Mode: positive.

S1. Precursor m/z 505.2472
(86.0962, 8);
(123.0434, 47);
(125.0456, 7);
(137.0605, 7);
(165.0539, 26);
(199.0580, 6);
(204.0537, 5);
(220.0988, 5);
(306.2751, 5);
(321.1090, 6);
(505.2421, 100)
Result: Small ions: 123.0434 C7H7O2+, 86.0962 C5H12N+. Formula: undetermined. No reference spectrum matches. Retention 3.3 min.

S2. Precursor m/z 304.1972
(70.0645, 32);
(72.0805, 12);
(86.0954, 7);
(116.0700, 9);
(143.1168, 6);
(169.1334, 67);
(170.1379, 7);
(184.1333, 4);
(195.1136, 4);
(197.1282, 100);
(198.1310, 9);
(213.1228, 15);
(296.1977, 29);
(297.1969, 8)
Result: Small ions: 169.1334 C9H17N2O+, 116.0700 C5H10NO2+, 86.0954 C5H12N+, 72.0805 C4H10N+, 70.0645 C4H8N+. Formula: undetermined. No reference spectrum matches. Retention 3.1 min.

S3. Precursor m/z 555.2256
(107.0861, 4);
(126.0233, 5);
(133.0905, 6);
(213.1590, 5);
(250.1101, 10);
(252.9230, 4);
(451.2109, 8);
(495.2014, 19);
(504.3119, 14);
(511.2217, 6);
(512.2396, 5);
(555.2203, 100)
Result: Ion formula probably C28H36NaO10+. Retention 5.1 min.

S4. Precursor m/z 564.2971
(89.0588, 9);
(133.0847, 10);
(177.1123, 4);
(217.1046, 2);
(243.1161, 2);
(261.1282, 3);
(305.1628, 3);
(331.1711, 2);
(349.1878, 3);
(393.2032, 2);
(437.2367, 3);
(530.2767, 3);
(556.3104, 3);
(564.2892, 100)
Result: Small ions: 89.0588 C4H9O2+. Formula: undetermined. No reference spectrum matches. Retention 3.7 min.

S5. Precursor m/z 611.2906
(146.0576, 8) C7H9NNaO+;
(202.0850, 54) C12H12NO2+;
(203.0845, 7) C16H11+;
(303.1660, 5);
(309.1157, 5) C11H18N4NaO5+;
(310.1203, 10);
(311.1365, 15);
(313.1516, 100) C16H22N2NaO3+;
(314.1582, 22) C15H24NO6+;
(325.1501, 35);
(326.1605, 12) C20H21N3Na+;
(487.2035, 6);
(609.2744, 5);
(611.2906, 9)
Result: C33H40N4NaO6+; most likely C33H40N4O6 as [M+Na]+. No structure assigned. Retention 6.9 min.

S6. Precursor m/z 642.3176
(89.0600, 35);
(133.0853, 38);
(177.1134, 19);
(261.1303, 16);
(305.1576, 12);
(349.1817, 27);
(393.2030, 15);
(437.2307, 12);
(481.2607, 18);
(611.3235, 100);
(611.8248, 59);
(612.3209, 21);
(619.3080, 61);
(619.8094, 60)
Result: Small ions: 133.0853 C6H13O3+, 89.0600 C4H9O2+. Formula: undetermined. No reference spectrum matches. Retention 3.8 min.

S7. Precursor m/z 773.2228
(127.0364, 10);
(145.0486, 15) C6H9O4+;
(147.0646, 5) C6H11O4+;
(179.0549, 8) C6H11O6+;
(295.0946, 5) C18H15O4+;
(303.0478, 100) C15H11O7+;
(304.0537, 13);
(305.0474, 5);
(474.1281, 5);
(539.3115, 5)
Result: Tentatively Peruvianoside III, CC1OC(OCC2OC(Oc3c(-c4ccc(O)c(O)c4)oc4cc(O)cc(O)c4c3=O)C(OC3OC(CO)C(O)C(O)C3O)C(O)C2O)C(O)C(O)C1O or a related isomer (C33H40O21, [M+H]+). Likely class: Flavonoids. Retention 3.2 min.

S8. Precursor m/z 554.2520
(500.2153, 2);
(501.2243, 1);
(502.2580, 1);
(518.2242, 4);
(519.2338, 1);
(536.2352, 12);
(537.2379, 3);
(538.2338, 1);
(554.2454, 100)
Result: Neutral losses: H2O to 536.2352, 2 H2O to 518.2242. Formula: undetermined. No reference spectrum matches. Retention 4.4 min.

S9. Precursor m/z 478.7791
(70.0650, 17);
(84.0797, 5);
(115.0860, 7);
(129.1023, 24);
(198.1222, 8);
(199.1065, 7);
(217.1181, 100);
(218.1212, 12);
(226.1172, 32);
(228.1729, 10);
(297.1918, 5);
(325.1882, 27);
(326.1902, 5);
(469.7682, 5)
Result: Small ions: 129.1023 C6H13N2O+, 115.0860 C5H11N2O+, 84.0797 C5H10N+, 70.0650 C4H8N+. Formula: undetermined. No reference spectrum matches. Retention 2.7 min.

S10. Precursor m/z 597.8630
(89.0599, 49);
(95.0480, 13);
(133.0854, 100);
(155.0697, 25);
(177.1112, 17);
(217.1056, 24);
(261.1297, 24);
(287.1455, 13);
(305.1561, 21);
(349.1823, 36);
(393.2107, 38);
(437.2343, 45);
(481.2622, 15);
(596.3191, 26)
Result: Small ions: 155.0697 C8H11O3+, 133.0854 C6H13O3+, 89.0599 C4H9O2+. Formula: undetermined. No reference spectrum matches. Retention 3.8 min.

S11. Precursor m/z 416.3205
(76.0390, 84) C2H6NO2+;
(81.0693, 49) C6H9+;
(93.0693, 51) C7H9+;
(95.0845, 64) C7H11+;
(107.0854, 66) C8H11+;
(109.1013, 55) C8H13+;
(133.1002, 63) C10H13+;
(135.1165, 66) C10H15+;
(147.1162, 52) C11H15+;
(149.1324, 51) C11H17+;
(161.1323, 53) C12H17+;
(213.1638, 51) C16H21+;
(323.2725, 84) C24H35+;
(341.2820, 100) C24H37O+
Result: [M+H-H2O]+ of C26H43NO4; best candidate, uncertain: Glycolithocholic acid, CC(CCC(=O)NCC(=O)O)C1CCC2C3CCC4CC(O)CCC4(C)C3CCC12C. Retention 5.1 min.
Structure candidates for C26H43NO4 [M+H-H2O]+, most likely first: 0.64 Glycolithocholic acid, CC(CCC(=O)NCC(=O)O)C1CCC2C3CCC4CC(O)CCC4(C)C3CCC12C; 0.36 other

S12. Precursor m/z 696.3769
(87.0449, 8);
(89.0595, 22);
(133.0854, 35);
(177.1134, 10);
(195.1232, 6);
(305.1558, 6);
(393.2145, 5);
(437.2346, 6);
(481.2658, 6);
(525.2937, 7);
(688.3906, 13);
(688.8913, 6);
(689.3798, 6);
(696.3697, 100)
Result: Small ions: 133.0854 C6H13O3+, 89.0595 C4H9O2+. Formula: undetermined. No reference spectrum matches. Retention 4.0 min.

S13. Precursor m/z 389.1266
(133.1008, 13) C10H13+;
(145.1031, 9);
(147.1155, 7) C11H15+;
(161.1295, 12);
(195.1379, 8);
(199.1496, 14);
(211.0204, 8);
(211.1469, 9) C16H19+;
(313.0652, 7);
(341.0659, 9) C18H13O7+;
(355.2593, 17);
(359.0762, 100) C18H15O8+;
(360.0800, 18);
(374.1002, 8)
Result: C20H21O8+; most likely C20H20O8 as [M+H]+. No structure assigned. Retention 4.8 min.
Structure candidates for C20H20O8 [M+H]+, most likely first: 0.15 3'-Demethylnobiletin, COc1ccc(-c2cc(=O)c3c(OC)c(OC)c(OC)c(OC)c3o2)cc1O; 0.08 4'-hydroxy-3',5,6,7,8-pentamethoxyflavone, COc1cc(-c2cc(=O)c3c(OC)c(OC)c(OC)c(OC)c3o2)ccc1O; 0.04 5-Demethylnobiletin, COc1ccc(-c2cc(=O)c3c(O)c(OC)c(OC)c(OC)c3o2)cc1OC; 0.73 other

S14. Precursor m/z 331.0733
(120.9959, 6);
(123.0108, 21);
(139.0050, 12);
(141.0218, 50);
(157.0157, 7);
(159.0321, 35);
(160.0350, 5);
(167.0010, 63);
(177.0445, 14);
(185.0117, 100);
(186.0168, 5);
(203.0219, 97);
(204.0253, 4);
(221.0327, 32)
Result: Reads as metal adduct ion. Retention 0.8 min.

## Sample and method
Source: Homo sapiens
Instrument: maXis
Preparation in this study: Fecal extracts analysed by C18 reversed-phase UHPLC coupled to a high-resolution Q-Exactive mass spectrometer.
Material: feces
Clinical group: Crohn's disease
Study: IBD Severity Part 2 Human Samples
